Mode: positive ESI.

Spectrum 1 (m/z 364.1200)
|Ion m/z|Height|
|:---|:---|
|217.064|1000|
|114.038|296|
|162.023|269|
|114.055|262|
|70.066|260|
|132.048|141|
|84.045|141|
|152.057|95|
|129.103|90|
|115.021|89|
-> Low-mass fragments fit 114.055 C5H8NO2+, 84.045 C4H6NO+, 70.066 C4H8N+. No formula scored well. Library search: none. RT 0.4 min.

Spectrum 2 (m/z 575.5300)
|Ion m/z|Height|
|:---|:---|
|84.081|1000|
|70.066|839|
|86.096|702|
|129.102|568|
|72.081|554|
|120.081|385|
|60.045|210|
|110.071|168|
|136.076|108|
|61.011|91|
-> Low-mass fragments fit 136.076 C8H10NO+, 129.102 C6H13N2O+, 120.081 C8H10N+, 110.071 C5H8N3+, 86.096 C5H12N+, 84.081 C5H10N+, 72.081 C4H10N+, 70.066 C4H8N+. Candidate ion formulas, none certain: C40H67N2+, score 0.43. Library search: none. RT 4.2 min.

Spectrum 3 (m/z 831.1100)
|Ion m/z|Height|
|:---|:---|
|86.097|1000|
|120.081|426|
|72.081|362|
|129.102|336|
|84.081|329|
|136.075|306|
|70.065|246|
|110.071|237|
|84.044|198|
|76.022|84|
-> Low-mass fragments fit 136.075 C8H10NO+, 129.102 C6H13N2O+, 120.081 C8H10N+, 110.071 C5H8N3+, 86.097 C5H12N+, 84.081 C5H10N+, 84.044 C4H6NO+, 72.081 C4H10N+, 70.065 C4H8N+. No formula scored well. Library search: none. RT 5.0 min.

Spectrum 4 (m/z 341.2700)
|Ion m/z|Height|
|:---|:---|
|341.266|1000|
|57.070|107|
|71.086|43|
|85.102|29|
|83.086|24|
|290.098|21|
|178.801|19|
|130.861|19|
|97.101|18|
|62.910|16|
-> Low-mass fragments fit 97.101 C7H13+, 85.102 C6H13+, 83.086 C6H11+, 71.086 C5H11+, 57.070 C4H9+. Candidate ion formulas, none certain: C21H33N4+, score 0.50. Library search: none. RT 7.0 min.

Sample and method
Organism or sample type: Mus musculus
MS platform: Q Exactive
This injection: sex: female; material: vagina; extract: methanol-water (1:1); method: C18 reverse phase, positive ESI, Q Exactive
Data set: ABX 3D Mouse Plates 17-21
Tags: Antibiotics, mouse models
Repository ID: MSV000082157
